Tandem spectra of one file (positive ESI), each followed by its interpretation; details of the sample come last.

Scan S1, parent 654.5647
109.1020;11 "C8H13+",
111.1149;4,
137.1335;5,
239.2411;6,
265.2528;5 "C18H33O+",
355.2834;45 "C21H39O4+",
356.2553;18,
356.2853;9,
381.2988;100 "C23H41O4+",
382.2765;5,
382.2950;14 "C22H40NO4+",
382.3122;12,
577.5048;16 "C36H67NO4+•",
577.5363;19,
578.5219;6
Interpretation: Ion formula probably C39H76NO6+. Elutes at 6.0 min. CE 20.

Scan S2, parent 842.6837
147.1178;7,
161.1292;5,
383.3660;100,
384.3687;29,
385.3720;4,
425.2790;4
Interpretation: Small ions: 147.1178 C11H15+. No formula scored well. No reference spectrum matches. Elutes at 6.1 min. CE 20.

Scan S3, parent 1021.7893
121.0943;5,
304.2670;15,
306.2794;100 "C20H36NO+",
307.2758;9,
307.2927;8,
308.2900;44,
309.2987;15,
310.3108;10 "C20H40NO+",
373.1427;5,
508.9182;6,
597.4777;9,
597.4998;7,
599.5048;31,
600.4979;13 "C38H66NO4+",
601.5140;89,
602.4761;5 "C37H64NO5+",
602.5190;43,
603.5336;24,
604.5412;7 "C35H75NO4P+",
1004.7617;6 "C59H107NO9P+ (NH3 lost)",
1005.7441;9
Interpretation: Ion formula probably C59H110N2O9P+. Elutes at 6.0 min. CE 20.
Chance of each structure for C59H106NO9P [M+NH4]+: CCCCCC=CCC=CCCCCCCCC(=O)NCCOP(=O)(O)OCC(COC(=O)CCCCCCCC=CCCCCCCCC)OC(=O)CCCCCCCC=CCC=CCCCCC (0.18); none of these (0.82)

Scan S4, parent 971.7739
282.2800;91 "C18H36NO+",
283.2692;5,
283.2826;19,
575.5010;100,
576.5054;39,
577.4969;5,
577.5318;8
Interpretation: C55H108N2O9P+; most likely C55H104NO9P as [M+NH4]+. No structure assigned. Elutes at 6.1 min. CE 20.
Chance of each structure for C55H104NO9P [M+NH4]+: CCCCCC=CCC=CCCCCCCCC(=O)OCC(COP(=O)(O)OCCNC(=O)CCCCCCCCCCCCCCC)OC(=O)CCCCCCCCCCCCCCC (0.21); CCCCCC=CCC=CCCCCCCCC(=O)OC(COC(=O)CCCCCCCCCCCCCCC)COP(=O)(O)OCCNC(=O)CCCCCCCCCCCCCCC (0.18); none of these (0.61)

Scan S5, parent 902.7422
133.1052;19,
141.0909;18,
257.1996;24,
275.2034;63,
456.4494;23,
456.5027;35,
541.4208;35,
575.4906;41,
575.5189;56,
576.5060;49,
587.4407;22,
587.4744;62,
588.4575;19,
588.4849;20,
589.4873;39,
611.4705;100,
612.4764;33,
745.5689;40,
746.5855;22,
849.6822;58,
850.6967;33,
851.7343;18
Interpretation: The ion is C55H100NO8+. A better scan would help confirm this. Elutes at 6.0 min. CE 20.

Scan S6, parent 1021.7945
304.2622;23 "C20H34NO+",
304.2743;8,
305.2666;7,
306.1757;5,
306.2769;100,
307.2855;10,
308.2899;19,
308.3156;6,
309.3016;8,
310.3157;6,
591.8236;13,
597.4904;13,
599.5048;15,
600.5114;9 "C35H71NO4P+",
601.4857;21,
601.5198;59,
602.4998;10,
602.5318;20 "C35H72NO6+",
603.5351;21,
604.5333;15,
1004.7487;5
Interpretation: Ion formula probably C59H110N2O9P+. Elutes at 6.1 min. CE 20.

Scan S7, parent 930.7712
261.2221;10 "C18H29O+",
263.2361;8 "C18H31O+",
337.2673;8,
597.4805;81,
598.4880;30,
598.6789;6,
599.4835;15,
599.5126;8,
601.5231;8,
612.4526;8,
613.4684;8 "C35H65O8+",
614.4910;7,
615.4929;67,
616.5021;23,
617.5140;100 "C39H69O5+",
618.5123;47 "C38H68NO5+",
619.5096;6,
635.5128;17 "C38H69NO6+•",
877.7274;34 "C57H97O6+ (2 H2O + NH3 lost)",
878.7360;15 "C57H98O6+•",
895.7354;25 "C57H99O7+ (H2O + NH3 lost)",
896.7325;19 "C56H98NO7+ (CH6O lost)"
Interpretation: Ion formula probably C57H104NO8+. A better scan would help confirm this. Elutes at 6.0 min. CE 20.

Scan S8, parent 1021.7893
304.2684;5,
306.2791;100 "C20H36NO+",
307.2817;20,
308.2940;38 "C20H38NO+",
309.2960;7,
310.3101;11 "C20H40NO+",
597.4686;11,
597.4921;5,
598.4894;5,
599.4952;29,
599.5197;12,
600.4964;16 "C38H66NO4+",
601.5182;92,
602.5230;33,
603.5316;11
Interpretation: C59H110N2O9P+; most likely C59H106NO9P as [M+NH4]+. No structure assigned. Elutes at 6.0 min. CE 20.
Chance of each structure for C59H106NO9P [M+NH4]+: CCCCCC=CCC=CCCCCCCCC(=O)NCCOP(=O)(O)OCC(COC(=O)CCCCCCCC=CCCCCCCCC)OC(=O)CCCCCCCC=CCC=CCCCCC (0.18); none of these (0.82)

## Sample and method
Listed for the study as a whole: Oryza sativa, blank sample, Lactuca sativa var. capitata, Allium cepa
Mass spectrometer: Waters Xevo G2 Q-Tof
Sample metadata: tissue: seed; organism: Glycine max; cultivar: Tanbaguro
Project: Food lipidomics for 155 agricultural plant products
